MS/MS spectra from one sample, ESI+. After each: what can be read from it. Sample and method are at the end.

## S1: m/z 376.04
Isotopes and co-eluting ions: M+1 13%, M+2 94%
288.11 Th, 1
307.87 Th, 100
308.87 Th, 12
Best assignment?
Best ion formula, uncertain: C15H17Cl3N3O2+. This scan alone may not settle the call. Retention time: 47.1 min. Collision energy 35.

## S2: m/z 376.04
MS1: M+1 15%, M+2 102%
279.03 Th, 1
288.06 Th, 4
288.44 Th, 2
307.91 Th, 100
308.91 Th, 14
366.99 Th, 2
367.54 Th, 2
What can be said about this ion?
Best ion formula, uncertain: C15H17Cl3N3O2+. This scan alone may not settle the call. Retention time: 47.2 min. Collision energy 35.

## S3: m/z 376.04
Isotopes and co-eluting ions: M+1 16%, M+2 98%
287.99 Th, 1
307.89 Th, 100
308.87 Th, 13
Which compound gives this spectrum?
Best ion formula, uncertain: C15H17Cl3N3O2+. This scan alone may not settle the call. Retention time: 47.3 min. Collision energy 35.

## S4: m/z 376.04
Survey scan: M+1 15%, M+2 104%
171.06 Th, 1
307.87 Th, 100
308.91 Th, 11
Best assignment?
Best ion formula, uncertain: C15H17Cl3N3O2+. This scan alone may not settle the call. Retention time: 47.5 min. Collision energy 35.

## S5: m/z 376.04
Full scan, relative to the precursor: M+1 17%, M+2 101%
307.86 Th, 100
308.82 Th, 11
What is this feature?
Best ion formula, uncertain: C15H17Cl3N3O2+. This scan alone may not settle the call. Retention time: 47.7 min. Collision energy 35.

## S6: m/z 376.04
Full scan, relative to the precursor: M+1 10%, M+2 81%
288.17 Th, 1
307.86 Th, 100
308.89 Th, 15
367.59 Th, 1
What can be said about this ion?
Best ion formula, uncertain: C15H17Cl3N3O2+. This scan alone may not settle the call. Retention time: 47.8 min. Collision energy 35.

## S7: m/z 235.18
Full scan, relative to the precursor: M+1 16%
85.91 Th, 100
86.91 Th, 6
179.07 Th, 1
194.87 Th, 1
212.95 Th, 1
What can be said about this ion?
Best ion formula, uncertain: C14H23N2O+. This spectrum alone may not be enough to confirm it. Retention time: 48.2 min. Collision energy 35.

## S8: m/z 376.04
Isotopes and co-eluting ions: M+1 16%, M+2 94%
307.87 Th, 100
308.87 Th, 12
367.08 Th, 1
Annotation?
Best ion formula, uncertain: C15H17Cl3N3O2+. This scan alone may not settle the call. Retention time: 48.5 min. Collision energy 35.

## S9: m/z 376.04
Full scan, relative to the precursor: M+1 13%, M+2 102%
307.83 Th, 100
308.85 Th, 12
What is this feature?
Best ion formula, uncertain: C15H17Cl3N3O2+. This scan alone may not settle the call. Retention time: 48.6 min. Collision energy 35.

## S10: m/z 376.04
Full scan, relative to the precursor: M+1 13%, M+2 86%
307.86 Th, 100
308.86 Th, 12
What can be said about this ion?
Best ion formula, uncertain: C15H17Cl3N3O2+. This scan alone may not settle the call. Retention time: 48.8 min. Collision energy 35.

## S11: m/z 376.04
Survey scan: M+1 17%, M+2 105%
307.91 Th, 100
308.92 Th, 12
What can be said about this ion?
Best ion formula, uncertain: C15H17Cl3N3O2+. This scan alone may not settle the call. Retention time: 49.3 min. Collision energy 35.

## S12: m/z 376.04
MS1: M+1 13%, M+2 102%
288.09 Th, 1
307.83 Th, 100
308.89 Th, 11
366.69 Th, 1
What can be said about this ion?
Best ion formula, uncertain: C15H17Cl3N3O2+. This scan alone may not settle the call. Retention time: 49.7 min. Collision energy 35.

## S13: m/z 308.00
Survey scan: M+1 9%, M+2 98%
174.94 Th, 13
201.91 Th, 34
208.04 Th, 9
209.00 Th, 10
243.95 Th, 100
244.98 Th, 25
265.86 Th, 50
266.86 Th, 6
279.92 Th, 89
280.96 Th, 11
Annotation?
Best ion formula, uncertain: C13H8Cl2N3O2+. May be an in-source fragment. Retention time: 50.2 min. Collision energy 35.

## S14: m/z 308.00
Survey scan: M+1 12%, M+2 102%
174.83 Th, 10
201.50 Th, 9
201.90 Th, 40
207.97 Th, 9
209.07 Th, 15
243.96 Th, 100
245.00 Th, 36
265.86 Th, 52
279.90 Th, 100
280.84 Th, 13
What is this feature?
Best ion formula, uncertain: C13H8Cl2N3O2+. May be an in-source fragment. Retention time: 50.2 min. Collision energy 35.

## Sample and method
Organism listed for the study: Lotus japonicus
Acquired on: LTQ-FT (Thermo Fisher Scientific)
This injection: ecotype: MG-20; organism: Lotus japonicus; tissue: stem
Study: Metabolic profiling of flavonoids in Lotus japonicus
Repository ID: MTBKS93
